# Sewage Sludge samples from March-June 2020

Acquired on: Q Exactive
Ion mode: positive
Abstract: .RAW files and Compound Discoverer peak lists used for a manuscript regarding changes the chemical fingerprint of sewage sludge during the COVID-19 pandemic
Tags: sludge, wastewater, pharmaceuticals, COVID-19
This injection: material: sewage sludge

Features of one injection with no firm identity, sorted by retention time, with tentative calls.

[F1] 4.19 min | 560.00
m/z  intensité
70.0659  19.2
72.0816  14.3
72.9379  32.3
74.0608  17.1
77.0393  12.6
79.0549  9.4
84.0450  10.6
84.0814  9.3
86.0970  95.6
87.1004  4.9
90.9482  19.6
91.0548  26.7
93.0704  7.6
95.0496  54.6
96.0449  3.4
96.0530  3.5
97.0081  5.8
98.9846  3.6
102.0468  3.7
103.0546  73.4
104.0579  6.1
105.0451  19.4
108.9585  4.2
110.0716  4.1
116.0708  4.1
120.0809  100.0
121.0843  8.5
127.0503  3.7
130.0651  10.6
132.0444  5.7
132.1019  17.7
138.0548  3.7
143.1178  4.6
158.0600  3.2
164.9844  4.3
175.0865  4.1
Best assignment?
Likely inorganic or metal-containing ion. This scan alone may not settle the call. Confidence 0.78.

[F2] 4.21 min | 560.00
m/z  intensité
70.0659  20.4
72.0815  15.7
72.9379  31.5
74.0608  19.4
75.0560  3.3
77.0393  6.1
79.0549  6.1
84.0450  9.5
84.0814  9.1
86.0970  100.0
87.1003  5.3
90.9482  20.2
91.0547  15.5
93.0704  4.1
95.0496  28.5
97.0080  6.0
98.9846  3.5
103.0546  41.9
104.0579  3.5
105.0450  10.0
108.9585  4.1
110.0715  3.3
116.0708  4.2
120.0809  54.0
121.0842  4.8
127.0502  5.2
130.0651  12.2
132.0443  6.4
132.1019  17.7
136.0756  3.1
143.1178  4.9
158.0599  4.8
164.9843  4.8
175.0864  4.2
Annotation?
Likely inorganic or metal-containing ion. This scan alone may not settle the call. Confidence 0.78.

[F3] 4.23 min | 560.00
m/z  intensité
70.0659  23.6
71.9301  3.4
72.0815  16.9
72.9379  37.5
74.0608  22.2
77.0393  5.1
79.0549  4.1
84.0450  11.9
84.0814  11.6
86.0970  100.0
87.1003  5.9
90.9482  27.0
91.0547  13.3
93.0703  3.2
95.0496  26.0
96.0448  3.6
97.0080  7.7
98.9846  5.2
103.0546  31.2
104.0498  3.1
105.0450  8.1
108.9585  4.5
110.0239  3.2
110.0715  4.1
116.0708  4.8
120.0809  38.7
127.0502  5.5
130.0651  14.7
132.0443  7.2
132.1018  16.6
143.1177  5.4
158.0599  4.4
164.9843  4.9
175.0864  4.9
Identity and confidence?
Likely inorganic or metal-containing ion. This scan alone may not settle the call. Confidence 0.78.

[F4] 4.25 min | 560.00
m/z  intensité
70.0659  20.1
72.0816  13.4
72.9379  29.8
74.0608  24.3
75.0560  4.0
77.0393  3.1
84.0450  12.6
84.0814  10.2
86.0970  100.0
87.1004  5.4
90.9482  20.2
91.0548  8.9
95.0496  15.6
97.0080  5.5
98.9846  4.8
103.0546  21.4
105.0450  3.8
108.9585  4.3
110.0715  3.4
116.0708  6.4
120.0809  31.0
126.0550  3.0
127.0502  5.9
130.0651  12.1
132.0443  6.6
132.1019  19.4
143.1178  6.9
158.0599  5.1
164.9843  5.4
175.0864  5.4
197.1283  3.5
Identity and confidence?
Likely inorganic or metal-containing ion. This scan alone may not settle the call. Confidence 0.78.

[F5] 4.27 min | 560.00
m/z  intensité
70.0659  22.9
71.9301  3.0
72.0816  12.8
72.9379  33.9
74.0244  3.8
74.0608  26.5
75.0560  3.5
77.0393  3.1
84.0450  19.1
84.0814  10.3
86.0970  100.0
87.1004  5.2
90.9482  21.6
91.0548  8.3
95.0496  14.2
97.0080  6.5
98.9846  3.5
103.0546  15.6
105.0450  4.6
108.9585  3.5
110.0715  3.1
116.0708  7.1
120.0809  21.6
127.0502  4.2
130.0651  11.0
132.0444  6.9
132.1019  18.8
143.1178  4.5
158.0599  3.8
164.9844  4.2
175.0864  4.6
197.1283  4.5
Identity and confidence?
Likely inorganic or metal-containing ion. This scan alone may not settle the call. Confidence 0.78.

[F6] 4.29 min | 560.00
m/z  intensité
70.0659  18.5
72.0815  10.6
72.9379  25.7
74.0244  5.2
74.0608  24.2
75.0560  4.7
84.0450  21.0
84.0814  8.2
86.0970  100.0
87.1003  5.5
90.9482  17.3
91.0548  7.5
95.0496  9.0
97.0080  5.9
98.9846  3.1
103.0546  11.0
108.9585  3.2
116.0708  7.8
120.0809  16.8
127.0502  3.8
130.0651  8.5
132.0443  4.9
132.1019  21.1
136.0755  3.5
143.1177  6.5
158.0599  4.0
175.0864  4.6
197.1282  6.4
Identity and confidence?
Likely inorganic or metal-containing ion. This scan alone may not settle the call. Confidence 0.78.

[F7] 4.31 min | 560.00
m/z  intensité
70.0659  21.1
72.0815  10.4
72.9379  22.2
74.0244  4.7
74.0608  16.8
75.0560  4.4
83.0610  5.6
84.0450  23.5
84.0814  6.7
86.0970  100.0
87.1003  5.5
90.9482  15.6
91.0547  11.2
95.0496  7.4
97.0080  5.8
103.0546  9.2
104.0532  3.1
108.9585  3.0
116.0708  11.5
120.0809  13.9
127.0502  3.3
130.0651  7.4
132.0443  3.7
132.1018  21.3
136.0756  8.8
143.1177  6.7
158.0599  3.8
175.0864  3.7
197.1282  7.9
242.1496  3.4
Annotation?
Likely inorganic or metal-containing ion. This scan alone may not settle the call. Confidence 0.78.

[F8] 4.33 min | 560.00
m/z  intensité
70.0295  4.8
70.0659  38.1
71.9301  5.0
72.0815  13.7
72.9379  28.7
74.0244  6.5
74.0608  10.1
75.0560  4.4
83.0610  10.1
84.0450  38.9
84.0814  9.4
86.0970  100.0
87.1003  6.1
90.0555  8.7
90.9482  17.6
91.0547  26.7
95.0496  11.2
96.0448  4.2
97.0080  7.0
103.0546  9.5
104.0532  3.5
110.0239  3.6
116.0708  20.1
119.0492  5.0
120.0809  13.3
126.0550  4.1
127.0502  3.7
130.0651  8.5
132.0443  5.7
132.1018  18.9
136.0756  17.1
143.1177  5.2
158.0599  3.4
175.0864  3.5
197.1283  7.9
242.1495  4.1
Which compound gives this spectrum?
Likely inorganic or metal-containing ion. This scan alone may not settle the call. Confidence 0.78.
